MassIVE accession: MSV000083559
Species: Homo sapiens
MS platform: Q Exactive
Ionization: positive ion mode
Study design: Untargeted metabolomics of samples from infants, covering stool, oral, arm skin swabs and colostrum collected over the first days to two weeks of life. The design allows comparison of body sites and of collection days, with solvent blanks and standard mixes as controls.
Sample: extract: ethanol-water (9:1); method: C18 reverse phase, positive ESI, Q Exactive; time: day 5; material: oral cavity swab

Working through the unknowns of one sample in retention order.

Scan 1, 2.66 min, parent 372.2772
55.0548 <279>(C4H7+) 81.0701 <290>(C6H9+) 83.0494 <322>(C5H7O+) 83.0857 <330>(C6H11+) 93.0701 <287>(C7H9+) 95.0857 <302>(C7H11+) 97.0649 <249>(C6H9O+) 97.1013 <564>(C7H13+) 99.0442 <754>(C5H7O2+) 101.0598 <569>(C5H9O2+) 107.0856 <360>(C8H11+) 109.0650 <278>(C7H9O+) 111.0442 <651>(C6H7O2+) 123.0806 <367>(C8H11O+) 125.0962 <1000>(C8H13O+) 127.0754 <364>(C7H11O2+) 129.0546 <325>(C6H9O3+) 135.0805 <474>(C9H11O+) 141.0909 <279>(C8H13O2+) 143.1067 <375>(C8H15O2+) 147.1169 <413>(C11H15+) 153.0911 <276>(C9H13O2+) 189.1122 <354>(C9H17O4+) 209.1175 <270> 215.1439 <283> 227.1275 <380>(C12H19O4+) 273.1848 <767>(C18H25O2+ loss of C2H13NO3) 291.1948 <930>(C18H27O3+ loss of C2H11NO2)
Result: Ion C20H38NO5+, likely [M+NH4]+ of C20H34O5; structure open. This scan alone may not settle the call. Estimated probability 0.74.

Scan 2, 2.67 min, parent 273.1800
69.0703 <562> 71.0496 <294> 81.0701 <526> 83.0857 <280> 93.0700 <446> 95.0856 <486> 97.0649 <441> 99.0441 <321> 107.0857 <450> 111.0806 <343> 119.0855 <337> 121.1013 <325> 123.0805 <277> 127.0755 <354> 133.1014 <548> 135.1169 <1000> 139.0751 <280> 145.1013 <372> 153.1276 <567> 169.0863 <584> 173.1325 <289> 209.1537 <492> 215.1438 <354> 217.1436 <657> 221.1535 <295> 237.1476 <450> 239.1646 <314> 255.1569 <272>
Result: Low-mass fragments fit 135.1169 C10H15+, 121.1013 C9H13+, 107.0857 C8H11+, 95.0856 C7H11+, 93.0700 C7H9+, 83.0857 C6H11+, 81.0701 C6H9+, 71.0496 C4H7O+, 69.0703 C5H9+. Ranked ion formulas (unconfirmed): C13H25N2O4+ 0.20. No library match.

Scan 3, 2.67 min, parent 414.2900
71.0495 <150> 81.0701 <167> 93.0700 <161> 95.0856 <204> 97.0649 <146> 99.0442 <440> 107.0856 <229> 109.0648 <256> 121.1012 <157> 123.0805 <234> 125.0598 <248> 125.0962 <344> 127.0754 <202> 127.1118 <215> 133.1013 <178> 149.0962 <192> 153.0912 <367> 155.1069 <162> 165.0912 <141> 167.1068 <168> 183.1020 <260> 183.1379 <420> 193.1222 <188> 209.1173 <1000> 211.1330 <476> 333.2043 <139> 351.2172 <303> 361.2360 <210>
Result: Low-mass fragments fit 133.1013 C10H13+, 121.1012 C9H13+, 107.0856 C8H11+, 95.0856 C7H11+, 93.0700 C7H9+, 81.0701 C6H9+. No formula scored well. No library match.

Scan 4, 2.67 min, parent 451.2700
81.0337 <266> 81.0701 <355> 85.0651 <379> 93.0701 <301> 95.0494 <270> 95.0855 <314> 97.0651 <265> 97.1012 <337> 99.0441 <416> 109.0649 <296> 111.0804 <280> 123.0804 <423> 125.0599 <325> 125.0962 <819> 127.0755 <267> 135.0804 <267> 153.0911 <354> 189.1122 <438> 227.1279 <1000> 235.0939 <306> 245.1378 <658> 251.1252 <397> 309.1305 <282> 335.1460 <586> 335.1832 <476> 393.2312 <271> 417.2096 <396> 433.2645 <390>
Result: Low-mass fragments fit 97.1012 C7H13+, 95.0855 C7H11+, 93.0701 C7H9+, 81.0701 C6H9+. Ranked ion formulas (unconfirmed): C25H39O7+ 0.28. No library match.

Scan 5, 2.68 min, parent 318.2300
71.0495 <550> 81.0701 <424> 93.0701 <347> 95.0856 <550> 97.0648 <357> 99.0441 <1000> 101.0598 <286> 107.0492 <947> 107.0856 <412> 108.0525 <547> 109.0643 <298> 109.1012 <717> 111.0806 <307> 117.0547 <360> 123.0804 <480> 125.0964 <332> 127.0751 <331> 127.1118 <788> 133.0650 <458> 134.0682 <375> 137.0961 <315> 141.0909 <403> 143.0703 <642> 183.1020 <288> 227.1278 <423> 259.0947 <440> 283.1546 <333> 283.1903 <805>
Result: Low-mass fragments fit 117.0547 C5H9O3+, 109.1012 C8H13+, 107.0856 C8H11+, 95.0856 C7H11+, 93.0701 C7H9+, 81.0701 C6H9+, 71.0495 C4H7O+. No formula scored well. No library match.

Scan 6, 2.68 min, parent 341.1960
59.0496 <1000>(C3H7O+) 71.0495 <277>(C4H7O+) 81.0701 <234>(C6H9+) 93.0700 <244>(C7H9+) 95.0492 <218>(C6H7O+) 95.0856 <332>(C7H11+) 97.0649 <222>(C6H9O+) 99.0441 <690>(C5H7O2+) 105.0336 <296>(C7H5O+) 107.0856 <383>(C8H11+) 109.0648 <278>(C7H9O+) 109.1012 <249>(C8H13+) 123.0804 <336>(C8H11O+) 125.0598 <218>(C7H9O2+) 125.0961 <508>(C8H13O+) 127.0754 <315>(C7H11O2+) 127.1118 <243>(C8H15O+) 143.1068 <430>(C8H15O2+) 155.1068 <296>(C9H15O2+) 163.0755 <461>(C10H11O2+) 165.0912 <212>(C10H13O2+) 181.0496 <306>(C9H9O4+) 183.1018 <267>(C10H15O3+) 291.1591 <301>(C17H23O4+ loss of CH6O2) 291.1952 <229> 307.1902 <218> 309.1692 <595>(C17H25O5+ loss of CH4O) 327.1783 <210>(C17H27O6+ loss of CH2)
Result: Ion C18H29O6+, likely [M+H]+ of C18H28O6; structure open. Estimated probability 0.81.

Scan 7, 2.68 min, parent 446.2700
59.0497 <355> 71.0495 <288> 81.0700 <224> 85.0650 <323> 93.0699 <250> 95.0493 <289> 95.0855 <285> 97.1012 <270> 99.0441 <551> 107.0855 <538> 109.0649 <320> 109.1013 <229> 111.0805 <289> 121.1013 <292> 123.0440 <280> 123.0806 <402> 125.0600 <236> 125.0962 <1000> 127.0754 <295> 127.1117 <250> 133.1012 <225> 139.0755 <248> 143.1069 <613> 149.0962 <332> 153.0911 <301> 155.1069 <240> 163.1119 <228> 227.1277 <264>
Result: Low-mass fragments fit 133.1012 C10H13+, 121.1013 C9H13+, 109.1013 C8H13+, 107.0855 C8H11+, 97.1012 C7H13+, 95.0855 C7H11+, 93.0699 C7H9+, 81.0700 C6H9+, 71.0495 C4H7O+, 59.0497 C3H7O+. Ranked ion formulas (unconfirmed): C29H36NO3+ 0.31. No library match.

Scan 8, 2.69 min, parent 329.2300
71.0495 <449>(C4H7O+) 81.0701 <302>(C6H9+) 85.0650 <271>(C5H9O+) 93.0700 <273>(C7H9+) 95.0856 <411>(C7H11+) 99.0441 <435>(C5H7O2+) 107.0856 <451>(C8H11+) 121.1013 <335>(C9H13+) 123.0805 <727>(C8H11O+) 125.0599 <263>(C7H9O2+) 125.0961 <505>(C8H13O+) 127.0754 <372>(C7H11O2+) 127.1117 <873>(C8H15O+) 141.0910 <416>(C8H13O2+) 149.0962 <324>(C10H13O+) 155.1068 <820>(C9H15O2+) 165.1277 <268>(C11H17O+) 169.0861 <608>(C9H13O3+) 189.1275 <608> 193.1588 <306>(C13H21O+) 209.1173 <693> 211.1693 <535>(C13H23O2+) 267.1588 <247>(C15H23O4+ loss of C3H10O) 275.2003 <535>(C18H27O2+ loss of 3 H2O) 277.1791 <437>(C17H25O3+ loss of CH8O2) 293.2108 <270>(C18H29O3+ loss of 2 H2O) 295.1895 <1000>(C17H27O4+ loss of CH6O) 313.1642 <304>
Result: Ion C18H33O5+, likely [M+H]+ of C18H32O5; structure open. Estimated probability 0.84.

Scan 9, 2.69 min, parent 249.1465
57.0341 <45>(C3H5O+) 59.0497 <65>(C3H7O+) 81.0703 <43>(C6H9+) 87.0442 <143>(C4H7O2+) 95.0856 <54>(C7H11+) 99.0443 <36>(C5H7O2+) 105.0698 <33>(C8H9+) 107.0492 <51>(C7H7O+) 107.0855 <39>(C8H11+) 109.0649 <65>(C7H9O+) 109.1010 <35>(C8H13+) 111.0423 <33>(C4H8NaO2+) 121.1014 <51>(C9H13+) 123.0806 <39>(C8H11O+) 124.0847 <39> 133.1012 <32>(C10H13+) 145.1014 <49>(C11H13+) 149.0965 <32>(C10H13O+) 151.0758 <40>(C9H11O2+ loss of C4H11NaO) 152.0790 <44> 161.0124 <39> 161.0951 <94>(C11H13O+ loss of C2H9NaO2) 163.1121 <40>(C11H15O+ loss of C2H7NaO2) 189.1281 <33>(C13H17O+ loss of H5NaO2) 191.1061 <34> 231.1020 <61> 231.1387 <63> 249.1463 <1000>(C13H22NaO3+ (precursor))
Result: Ion C13H22NaO3+, likely [M+Na]+ of C13H22O3; structure open. This scan alone may not settle the call. Estimated probability 0.71.

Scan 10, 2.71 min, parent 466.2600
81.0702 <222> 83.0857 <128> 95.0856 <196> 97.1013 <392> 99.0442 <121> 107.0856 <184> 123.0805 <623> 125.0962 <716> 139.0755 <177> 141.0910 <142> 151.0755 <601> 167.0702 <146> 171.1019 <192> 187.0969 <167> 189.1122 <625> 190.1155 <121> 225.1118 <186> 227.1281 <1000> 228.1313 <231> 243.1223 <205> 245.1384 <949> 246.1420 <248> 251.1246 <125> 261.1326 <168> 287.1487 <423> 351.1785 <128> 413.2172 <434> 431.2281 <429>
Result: Low-mass fragments fit 107.0856 C8H11+, 97.1013 C7H13+, 95.0856 C7H11+, 83.0857 C6H11+, 81.0702 C6H9+. No formula scored well. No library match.

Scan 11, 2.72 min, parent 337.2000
81.0701 <55>(C6H9+) 85.0649 <84>(C5H9O+) 93.0700 <62>(C7H9+) 95.0492 <73>(C6H7O+) 95.0855 <96>(C7H11+) 97.0648 <53>(C6H9O+) 99.0442 <97>(C5H7O2+) 107.0856 <109>(C8H11+) 109.0650 <79>(C7H9O+) 111.0807 <55>(C7H11O+) 119.0857 <48>(C9H11+) 123.0804 <77>(C8H11O+) 125.0598 <54>(C7H9O2+) 125.0961 <152>(C8H13O+) 135.0805 <65>(C9H11O+) 143.1068 <135>(C8H15O2+) 149.0961 <54>(C10H13O+) 151.0753 <64>(C9H11O2+) 151.1118 <48>(C10H15O+) 153.0912 <52>(C9H13O2+) 163.1118 <49>(C11H15O+) 165.0906 <55>(C10H13O2+) 183.1019 <48>(C10H15O3+) 209.1170 <71>(C12H17O3+) 279.1558 <77> 319.1528 <56> 319.1909 <62>(C19H27O4+ loss of H2O) 337.1988 <1000>(C19H29O5+ (precursor))
Result: Ion formula probably C19H29O5+. Another ion of the same compound would help confirm this. Estimated probability 0.61.

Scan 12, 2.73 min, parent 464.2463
67.0546 <59>(C5H7+) 83.0857 <72>(C6H11+) 93.0700 <123>(C7H9+) 97.1013 <218>(C7H13+) 107.0857 <101>(C8H11+) 111.0805 <138>(C7H11O+) 121.0650 <71>(C8H9O+) 123.0807 <63>(C8H11O+) 125.0962 <405>(C8H13O+) 139.0754 <942>(C8H11O2+) 140.0787 <81> 149.0964 <60>(C10H13O+) 153.0912 <70>(C9H13O2+) 167.0704 <715>(C9H11O3+) 168.0738 <63> 171.1017 <104>(C9H15O3+) 185.0809 <94>(C9H13O4+) 189.1122 <363>(C9H17O4+) 227.1281 <1000>(C12H19O4+) 228.1315 <136> 241.1071 <253>(C12H17O5+) 245.1384 <799>(C12H21O5+) 246.1418 <104> 259.1172 <147>(C12H19O6+) 411.2010 <246>(C21H31O8+ loss of 2 H2O + NH3) 412.2037 <60> 429.2113 <354>(C21H33O9+ loss of H2O + NH3) 430.2145 <97>
Result: Ion formula probably C21H38NO10+.

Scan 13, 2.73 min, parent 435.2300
59.0497 <48>(C3H7O+) 81.0701 <86>(C6H9+) 83.0858 <97>(C6H11+) 85.0650 <52>(C5H9O+) 95.0856 <83>(C7H11+) 97.0649 <81>(C6H9O+) 99.0442 <61>(C5H7O2+) 107.0856 <65>(C8H11+) 109.0649 <51>(C7H9O+) 109.1012 <47>(C8H13+) 111.0805 <80>(C7H11O+) 123.0805 <135>(C8H11O+) 125.0962 <88>(C8H13O+) 127.0754 <51>(C7H11O2+) 133.1012 <52>(C10H13+) 137.0962 <47>(C9H13O+) 139.0756 <71>(C8H11O2+) 141.0910 <77>(C8H13O2+) 157.0852 <52>(C8H13O3+) 175.0968 <87> 213.1121 <193> 231.1224 <133> 243.1228 <49> 245.1383 <52> 319.1512 <68> 399.1985 <82> 401.2169 <48> 435.2310 <1000>(C26H36KO3+ (precursor))
Result: Ion formula probably C26H36KO3+. Another ion of the same compound would help confirm this. Estimated probability 0.67.

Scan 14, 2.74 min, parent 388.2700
55.0548 <304>(C4H7+) 69.0703 <256>(C5H9+) 71.0495 <235>(C4H7O+) 81.0701 <298>(C6H9+) 83.0494 <259>(C5H7O+) 83.0857 <1000>(C6H11+) 93.0699 <282>(C7H9+) 95.0856 <388>(C7H11+) 97.0649 <265>(C6H9O+) 99.0442 <488>(C5H7O2+) 107.0856 <360>(C8H11+) 109.0650 <272>(C7H9O+) 109.1015 <213>(C8H13+) 111.0806 <631>(C7H11O+) 121.1013 <234>(C9H13+) 123.0806 <310>(C8H11O+) 125.0962 <460>(C8H13O+) 127.0755 <224>(C7H11O2+) 133.1012 <203>(C10H13+) 139.0755 <244>(C8H11O2+) 141.0912 <254>(C8H13O2+) 149.0961 <215>(C10H13O+) 157.0867 <292>(C8H13O3+) 165.0910 <224>(C10H13O2+) 175.0971 <490>(C8H15O4+) 183.1017 <262>(C10H15O3+) 213.1118 <296>(C11H17O4+) 307.1892 <227>(C18H27O4+ loss of C2H11NO2)
Result: Ion formula probably C20H38NO6+. Another ion of the same compound would help confirm this. Estimated probability 0.84.

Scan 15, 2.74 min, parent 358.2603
59.0496 <116>(C3H7O+) 71.0495 <160>(C4H7O+) 81.0702 <130>(C6H9+) 93.0700 <141>(C7H9+) 95.0492 <183>(C6H7O+) 95.0857 <220>(C7H11+) 97.0649 <125>(C6H9O+) 99.0441 <245>(C5H7O2+) 107.0856 <150>(C8H11+) 109.0649 <172>(C7H9O+) 111.0806 <135>(C7H11O+) 121.1013 <117>(C9H13+) 123.0806 <165>(C8H11O+) 125.0599 <156>(C7H9O2+) 125.0963 <197>(C8H13O+) 127.1118 <219>(C8H15O+) 135.0805 <125>(C9H11O+) 153.0911 <199>(C9H13O2+) 155.1067 <192>(C9H15O2+) 163.1121 <123>(C11H15O+) 209.1174 <1000> 210.1206 <132> 277.1794 <166>(C17H25O3+ loss of C2H11NO2) 295.1900 <941>(C17H27O4+ loss of C2H9NO) 296.1933 <169> 305.1743 <158> 323.1854 <155> 358.2596 <119>(C19H36NO5+ (precursor))
Result: Ion C19H36NO5+, likely [M+NH4]+ of C19H32O5; structure open. This scan alone may not settle the call. Estimated probability 0.76.

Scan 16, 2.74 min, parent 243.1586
55.0548 <129>(C4H7+) 69.0703 <141>(C5H9+) 71.0495 <527>(C4H7O+) 81.0701 <191>(C6H9+) 85.0650 <223>(C5H9O+) 93.0700 <297>(C7H9+) 95.0493 <100>(C6H7O+) 95.0857 <199>(C7H11+) 99.0442 <1000>(C5H7O2+) 105.0700 <128>(C8H9+) 107.0856 <322>(C8H11+) 109.0649 <342>(C7H9O+) 109.1013 <150>(C8H13+) 121.1013 <165>(C9H13+) 123.0804 <184>(C8H11O+) 123.1169 <180>(C9H15+) 125.0961 <116>(C8H13O+) 131.0857 <134>(C10H11+) 133.1013 <773>(C10H13+) 134.1045 <103> 135.0805 <203> 139.1119 <473>(C9H15O+) 163.1119 <127>(C11H15O+ loss of C2H8O3) 173.1327 <514> 191.1432 <403> 207.1380 <125>(C13H19O2+ loss of 2 H2O) 209.1538 <406> 227.1282 <402>(C12H19O4+ loss of CH4)
Result: Ion C13H23O4+, likely [M+H]+ of C13H22O4; structure open. Estimated probability 0.90.

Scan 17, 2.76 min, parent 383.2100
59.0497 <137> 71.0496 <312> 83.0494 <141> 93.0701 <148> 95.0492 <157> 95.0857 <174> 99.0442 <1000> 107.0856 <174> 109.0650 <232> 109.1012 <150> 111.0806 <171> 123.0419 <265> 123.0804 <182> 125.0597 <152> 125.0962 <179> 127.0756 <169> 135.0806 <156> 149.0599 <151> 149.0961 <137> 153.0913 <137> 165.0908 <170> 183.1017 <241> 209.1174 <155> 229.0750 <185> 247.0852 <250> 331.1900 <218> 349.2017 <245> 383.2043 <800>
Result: Low-mass fragments fit 109.1012 C8H13+, 107.0856 C8H11+, 95.0857 C7H11+, 93.0701 C7H9+, 71.0496 C4H7O+, 59.0497 C3H7O+. No formula scored well. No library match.

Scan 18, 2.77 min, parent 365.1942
81.0701 <65>(C6H9+) 83.0492 <39>(C5H7O+) 85.0650 <90>(C5H9O+) 93.0700 <48>(C7H9+) 95.0493 <55>(C6H7O+) 95.0856 <76>(C7H11+) 97.0649 <39>(C6H9O+) 99.0442 <111>(C5H7O2+) 99.0807 <39>(C6H11O+) 107.0855 <60>(C8H11+) 109.0650 <57>(C7H9O+) 109.1014 <46>(C8H13+) 111.0806 <38>(C7H11O+) 119.0858 <37>(C9H11+) 121.1012 <39>(C9H13+) 123.0424 <38> 123.0804 <59>(C8H11O+) 125.0963 <52>(C8H13O+) 135.0805 <43>(C9H11O+) 137.0963 <37>(C9H13O+) 149.0598 <70>(C9H9O2+) 149.0966 <38>(C10H13O+) 165.0911 <58>(C10H13O2+) 183.1022 <43>(C10H15O3+) 195.1002 <59> 259.1327 <66>(C16H19O3+) 347.1847 <87>(C20H27O5+ loss of H2O) 365.1938 <1000>(C20H29O6+ (precursor))
Result: Ion formula probably C20H29O6+. This scan alone may not settle the call. Estimated probability 0.87.

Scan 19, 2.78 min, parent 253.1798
71.0495 <252>(C4H7O+) 81.0702 <320>(C6H9+) 83.0493 <315>(C5H7O+) 93.0699 <229>(C7H9+) 95.0492 <235>(C6H7O+) 95.0857 <320>(C7H11+) 99.0442 <250>(C5H7O2+) 99.0805 <209>(C6H11O+) 105.0700 <230>(C8H9+) 107.0856 <743>(C8H11+) 109.0648 <231>(C7H9O+) 109.1014 <247>(C8H13+) 119.0857 <254>(C9H11+) 121.1012 <232>(C9H13+) 123.0805 <221>(C8H11O+) 125.0962 <217>(C8H13O+) 133.1013 <223>(C10H13+) 137.0961 <263>(C9H13O+) 147.1168 <201>(C11H15+) 149.0963 <260>(C10H13O+) 175.1117 <194>(C12H15O+ loss of C3H10O2) 189.1273 <192>(C13H17O+ loss of C2H8O2) 203.0956 <342> 217.1228 <237> 229.0749 <680> 235.1325 <305> 235.1687 <259>(C15H23O2+ loss of H2O) 247.0853 <1000>
Result: Ion C15H25O3+, likely [M+H]+ of C15H24O3; structure open. Estimated probability 0.77.
